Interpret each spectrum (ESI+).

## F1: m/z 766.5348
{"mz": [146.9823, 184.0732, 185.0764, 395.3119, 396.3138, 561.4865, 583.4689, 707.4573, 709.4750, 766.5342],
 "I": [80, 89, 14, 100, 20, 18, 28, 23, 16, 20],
 "ann": ["C2H5NaO4P+", "", "", "C22H44NaO4+", "", "", "", "", "C38H71NaO8P+ (loss of C3H7N)", "C41H78NNaO8P+ precursor"]}
Assignment: C41H78NNaO8P+; most likely C41H78NO8P as [M+Na]+. No structure assigned. (p = 0.76). Retention time: 377 s.

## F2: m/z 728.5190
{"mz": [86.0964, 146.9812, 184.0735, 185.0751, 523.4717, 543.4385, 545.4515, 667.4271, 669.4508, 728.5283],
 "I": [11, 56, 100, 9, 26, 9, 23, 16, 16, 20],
 "ann": ["C5H12N+", "C2H5NaO4P+", "", "", "C33H63O4+", "", "C33H62NaO4+ (loss of C5H14NO4P)", "", "", ""]}
Assignment: Best ion formula, uncertain: C38H76NNaO8P+. (p = 0.79). Retention time: 388 s.

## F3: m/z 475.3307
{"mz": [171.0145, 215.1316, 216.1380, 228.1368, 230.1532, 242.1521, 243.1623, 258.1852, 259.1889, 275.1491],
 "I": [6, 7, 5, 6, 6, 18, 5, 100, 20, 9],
 "ann": ["", "", "C14H18NO+", "C15H18NO+", "C15H20NO+", "", "", "C17H24NO+", "", ""]}
Assignment: Best ion formula, uncertain: C31H43N2O2+. A better scan would help confirm this. (p = 0.74). Retention time: 406 s.

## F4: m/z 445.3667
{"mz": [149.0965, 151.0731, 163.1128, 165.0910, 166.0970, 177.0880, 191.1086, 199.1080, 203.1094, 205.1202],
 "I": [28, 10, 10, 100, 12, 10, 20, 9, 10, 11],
 "ann": ["C10H13O+", "", "", "C10H13O2+", "", "", "", "", "", ""]}
Assignment: C29H49O3+; most likely C29H48O3 as [M+H]+. No structure assigned. (p = 0.77). Retention time: 365 s.

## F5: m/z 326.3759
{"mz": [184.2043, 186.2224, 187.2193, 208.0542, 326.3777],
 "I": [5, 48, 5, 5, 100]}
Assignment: Best ion formula, uncertain: C22H48N+. A better scan would help confirm this. Retention time: 361 s.

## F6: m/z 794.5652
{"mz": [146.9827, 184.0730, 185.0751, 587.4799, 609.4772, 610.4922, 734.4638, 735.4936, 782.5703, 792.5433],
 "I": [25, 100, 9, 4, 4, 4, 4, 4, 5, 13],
 "ann": ["", "C5H15NO4P+", "", "C34H68O5P+", "", "", "", "C42H72O8P+ (loss of C3H9N)", "", ""]}
Assignment: C45H81NO8P+; most likely C45H80NO8P as [M+H]+. No structure assigned. Likely class: Glycerophospholipids. (p = 0.84). Retention time: 388 s.

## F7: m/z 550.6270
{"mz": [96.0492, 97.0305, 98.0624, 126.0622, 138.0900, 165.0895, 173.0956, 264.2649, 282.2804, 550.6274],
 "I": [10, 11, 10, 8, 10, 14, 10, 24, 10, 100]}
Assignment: Best ion formula, uncertain: C38H80N+. Retention time: 388 s.

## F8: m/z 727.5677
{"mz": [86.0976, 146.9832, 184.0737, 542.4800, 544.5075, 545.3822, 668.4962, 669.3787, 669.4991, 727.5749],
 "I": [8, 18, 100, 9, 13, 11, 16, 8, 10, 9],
 "ann": ["", "C4H4O4P+", "", "", "", "", "C36H72NNaO6P+ (loss of C3H9N)", "", "", "C39H81N2NaO6P+ precursor"]}
Assignment: Best ion formula, uncertain: C39H81N2NaO6P+. A better scan would help confirm this. (p = 0.89). Retention time: 346 s.

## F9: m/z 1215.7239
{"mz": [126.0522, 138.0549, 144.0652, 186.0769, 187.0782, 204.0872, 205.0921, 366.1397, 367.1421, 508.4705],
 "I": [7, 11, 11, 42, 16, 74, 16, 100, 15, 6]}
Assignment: Low-mass fragments fit 144.0652 C6H10NO3+, 138.0549 C7H8NO2+. Retention time: 352 s.

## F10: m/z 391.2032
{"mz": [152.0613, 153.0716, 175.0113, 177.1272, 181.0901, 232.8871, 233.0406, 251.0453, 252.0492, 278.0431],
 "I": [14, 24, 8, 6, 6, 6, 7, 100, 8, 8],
 "ann": ["C12H8+•", "", "", "C12H17O+", "", "", "", "C12H12O4P+ (loss of C10H20)", "", ""]}
Assignment: C22H32O4P+; most likely C22H31O4P as [M+H]+. No structure assigned. A better scan would help confirm this. (p = 0.91). Retention time: 354 s.
Chance of each structure for C22H31O4P [M+H]+: Isodecyl diphenyl phosphate, CC(C)CCCCCCCOP(=O)(Oc1ccccc1)Oc1ccccc1 30% | decyl diphenyl phosphate, CCCCCCCCCCOP(=O)(Oc1ccccc1)Oc1ccccc1 6% | 3-ethyloctan-3-yl diphenyl phosphate, CCCCCC(CC)(CC)OP(=O)(Oc1ccccc1)Oc1ccccc1 5% | 3,7-dimethyloctyl diphenyl phosphate, CC(C)CCCC(C)CCOP(=O)(Oc1ccccc1)Oc1ccccc1 3% | something else 56%

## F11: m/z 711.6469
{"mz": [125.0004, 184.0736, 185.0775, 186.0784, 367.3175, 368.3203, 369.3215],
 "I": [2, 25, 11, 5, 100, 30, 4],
 "ann": ["", "", "", "", "C21H44NaO3+", "", ""]}
Assignment: Best ion formula, uncertain: C42H88NaO6+. (p = 0.88). Retention time: 406 s.

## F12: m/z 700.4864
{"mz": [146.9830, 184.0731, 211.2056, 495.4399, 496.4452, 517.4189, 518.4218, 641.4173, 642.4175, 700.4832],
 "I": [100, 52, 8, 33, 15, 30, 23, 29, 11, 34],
 "ann": ["C4H4O4P+", "", "C14H27O+", "C31H59O4+", "", "", "", "", "", "C36H72NNaO8P+ precursor"]}
Assignment: Likely the lipid PC 28:0 (C36H72NO8P, [M+Na]+). (p = 0.85). Retention time: 375 s.

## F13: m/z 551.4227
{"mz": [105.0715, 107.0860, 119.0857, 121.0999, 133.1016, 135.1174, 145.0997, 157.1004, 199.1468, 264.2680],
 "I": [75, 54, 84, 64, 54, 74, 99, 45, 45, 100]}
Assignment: Best ion formula, uncertain: C40H55O+. Retention time: 411 s.

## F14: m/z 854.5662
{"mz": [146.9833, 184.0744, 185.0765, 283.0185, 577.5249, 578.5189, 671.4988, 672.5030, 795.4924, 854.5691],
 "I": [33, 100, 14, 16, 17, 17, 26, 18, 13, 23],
 "ann": ["C4H4O4P+", "C12H10NO+", "", "", "", "", "", "", "C47H72O8P+ (loss of C3H9N)", "C50H81NO8P+ precursor"]}
Assignment: Best ion formula, uncertain: C50H81NO8P+. (p = 0.79). Retention time: 387 s.

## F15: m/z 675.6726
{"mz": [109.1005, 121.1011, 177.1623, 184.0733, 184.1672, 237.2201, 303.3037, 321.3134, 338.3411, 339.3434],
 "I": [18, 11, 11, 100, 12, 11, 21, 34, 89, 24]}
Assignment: The ion at 338.3411 would be the monomer if this is a proton-bound dimer. Low-mass fragments fit 121.1011 C9H13+, 109.1005 C8H13+. Retention time: 417 s.

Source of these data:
Sample origin: Mus musculus
Mass spectrometer: impact
Sample: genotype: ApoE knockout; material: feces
Project: ApoE-Knockout Mice Hypoxia Antibiotics
Tags: Fecal, Mouse, Hypoxia
